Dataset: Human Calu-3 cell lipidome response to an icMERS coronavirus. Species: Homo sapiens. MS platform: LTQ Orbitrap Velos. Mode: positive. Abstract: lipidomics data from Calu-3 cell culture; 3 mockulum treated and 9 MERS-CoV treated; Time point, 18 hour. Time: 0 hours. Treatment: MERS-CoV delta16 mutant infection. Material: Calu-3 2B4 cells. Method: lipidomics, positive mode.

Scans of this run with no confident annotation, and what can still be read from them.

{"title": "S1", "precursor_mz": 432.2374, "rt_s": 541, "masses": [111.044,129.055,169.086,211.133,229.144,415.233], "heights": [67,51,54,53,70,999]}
Best ion formula, uncertain: C24H34NO6+. This ion alone may not settle the call.

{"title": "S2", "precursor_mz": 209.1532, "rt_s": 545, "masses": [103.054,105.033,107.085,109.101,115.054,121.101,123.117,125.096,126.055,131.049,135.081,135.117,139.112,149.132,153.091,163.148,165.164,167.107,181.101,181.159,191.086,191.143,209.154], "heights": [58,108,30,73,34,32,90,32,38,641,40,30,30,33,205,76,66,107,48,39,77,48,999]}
Ion C13H21O2+, likely [M+H]+ of C13H20O2; structure open.
Peak formulas, by exact mass: 209.154: precursor; 191.143: C13H19O+ (H2O lost); 181.159: C12H21O+ (CO lost); 167.107: C10H15O2+ (C3H6 lost); 165.164: C12H21+ (CO2 lost); 163.148: C12H19+ (CH2O2 lost); 153.091: C9H13O2+ (C4H8 lost); 149.132: C11H17+ (C2H4O2 lost); 139.112: C9H15O+ (C4H6O lost); 135.117: C10H15+ (C3H6O2 lost); 135.081: C9H11O+ (C4H10O lost); 125.096: C8H13O+ (C5H8O lost); 123.117: C9H15+ (C4H6O2 lost); 121.101: C9H13+ (C4H8O2 lost); 109.101: C8H13+; 107.085: C8H11+; 105.033: C7H5O+; 103.054: C8H7+

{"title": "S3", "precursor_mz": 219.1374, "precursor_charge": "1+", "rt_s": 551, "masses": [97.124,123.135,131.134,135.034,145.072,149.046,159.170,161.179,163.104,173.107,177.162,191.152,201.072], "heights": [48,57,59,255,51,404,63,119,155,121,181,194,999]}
The ion is C14H19O2+. A better scan would help confirm this. Much of the strong signal is not assigned to this ion.

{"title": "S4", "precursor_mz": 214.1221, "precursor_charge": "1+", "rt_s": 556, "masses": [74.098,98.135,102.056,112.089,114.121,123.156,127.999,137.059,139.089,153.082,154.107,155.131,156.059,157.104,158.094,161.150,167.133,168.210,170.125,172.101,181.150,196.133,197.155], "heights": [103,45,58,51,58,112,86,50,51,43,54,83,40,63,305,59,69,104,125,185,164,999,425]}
The ion is C14H16NO+. A better scan would help confirm this. Much of the strong signal is not assigned to this ion.

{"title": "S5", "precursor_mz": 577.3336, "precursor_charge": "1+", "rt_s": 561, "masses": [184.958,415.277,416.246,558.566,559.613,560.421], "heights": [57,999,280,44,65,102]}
The ion is C30H50NaO9+. A better scan would help confirm this. Much of the strong signal is not assigned to this ion.

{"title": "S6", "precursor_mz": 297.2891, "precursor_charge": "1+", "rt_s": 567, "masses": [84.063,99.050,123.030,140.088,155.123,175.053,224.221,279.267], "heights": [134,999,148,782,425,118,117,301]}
The ion is C18H37N2O+. A better scan would help confirm this. Much of the strong signal is not assigned to this ion.

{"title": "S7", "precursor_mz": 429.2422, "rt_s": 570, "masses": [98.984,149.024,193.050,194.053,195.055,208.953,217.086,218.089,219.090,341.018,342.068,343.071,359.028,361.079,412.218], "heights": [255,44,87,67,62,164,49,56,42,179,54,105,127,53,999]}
Candidate ion formulas, none certain: C17H37N2O10+ (47% of fragment height). Under C17H37N2O10+: fragment formulas: 412.218 C17H34NO10+, 217.086 C13H13O3+, 195.055 C12H7N2O+, 193.050 C10H9O4+, 149.024 C8H5O3+. Losses from the precursor: NH3 to 412.218.

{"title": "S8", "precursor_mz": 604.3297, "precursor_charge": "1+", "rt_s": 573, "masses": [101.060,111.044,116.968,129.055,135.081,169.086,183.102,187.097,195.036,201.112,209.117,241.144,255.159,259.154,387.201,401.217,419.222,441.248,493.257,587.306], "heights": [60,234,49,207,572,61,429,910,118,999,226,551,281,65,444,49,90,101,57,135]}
Best ion formula, uncertain: C29H50NO12+.
Peak formulas, by exact mass: 587.306: C29H47O12+ (NH3 lost); 441.248: C23H37O8+; 401.217: C20H33O8+; 387.201: C19H31O8+; 259.154: C13H23O5+; 255.159: C14H23O4+; 241.144: C13H21O4+; 209.117: C12H17O3+; 201.112: C10H17O4+; 187.097: C9H15O4+; 183.102: C10H15O3+; 169.086: C9H13O3+; 135.081: C9H11O+; 129.055: C6H9O3+; 111.044: C6H7O2+; 101.060: C5H9O2+

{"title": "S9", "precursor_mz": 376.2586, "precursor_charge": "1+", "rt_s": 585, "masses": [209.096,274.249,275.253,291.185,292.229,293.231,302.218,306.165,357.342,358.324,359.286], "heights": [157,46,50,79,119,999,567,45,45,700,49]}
Best ion formula, uncertain: C21H34N3O3+. This ion alone may not settle the call.

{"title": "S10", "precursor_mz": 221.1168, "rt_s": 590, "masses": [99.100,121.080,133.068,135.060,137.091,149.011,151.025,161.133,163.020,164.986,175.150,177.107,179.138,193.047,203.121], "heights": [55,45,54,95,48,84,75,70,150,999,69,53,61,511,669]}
The ion is C13H17O3+. A better scan would help confirm this. Much of the strong signal is not assigned to this ion.

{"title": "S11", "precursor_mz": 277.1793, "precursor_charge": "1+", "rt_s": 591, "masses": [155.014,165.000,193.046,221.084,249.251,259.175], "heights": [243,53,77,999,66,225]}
The ion is C17H25O3+. A better scan would help confirm this. Much of the strong signal is not assigned to this ion.

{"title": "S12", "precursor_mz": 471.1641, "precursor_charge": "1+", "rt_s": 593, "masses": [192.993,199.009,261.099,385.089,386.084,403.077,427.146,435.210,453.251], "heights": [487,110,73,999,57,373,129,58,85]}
Best ion formula, uncertain: C25H27O9+. This ion alone may not settle the call.

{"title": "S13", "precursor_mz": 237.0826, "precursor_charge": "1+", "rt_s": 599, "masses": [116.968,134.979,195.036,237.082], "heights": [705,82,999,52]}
Probably not a sample metabolite as such: calcium adduct ion, CaC8H21O3S+.

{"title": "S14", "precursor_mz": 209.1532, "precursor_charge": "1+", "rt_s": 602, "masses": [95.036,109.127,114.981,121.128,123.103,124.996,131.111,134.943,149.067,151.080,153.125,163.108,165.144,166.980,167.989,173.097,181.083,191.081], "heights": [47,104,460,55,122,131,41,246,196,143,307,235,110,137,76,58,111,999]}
Best ion formula, uncertain: C13H21O2+. A better scan would help confirm this. Much of the strong signal is not assigned to this ion.

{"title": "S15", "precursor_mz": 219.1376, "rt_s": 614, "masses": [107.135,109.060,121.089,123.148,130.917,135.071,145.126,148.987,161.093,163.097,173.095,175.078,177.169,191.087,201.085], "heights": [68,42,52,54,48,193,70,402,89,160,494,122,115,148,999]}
The ion is C14H19O2+. A better scan would help confirm this. Much of the strong signal is not assigned to this ion.

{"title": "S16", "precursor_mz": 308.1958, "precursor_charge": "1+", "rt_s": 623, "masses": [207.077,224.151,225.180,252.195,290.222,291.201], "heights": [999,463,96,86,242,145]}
Ion C16H26N3O3+, likely [M+H]+ of C16H25N3O3; structure open. A better scan would help confirm this.
Peak formulas, by exact mass: 224.151: C12H20N2O2+•; 207.077: C10H11N2O3+
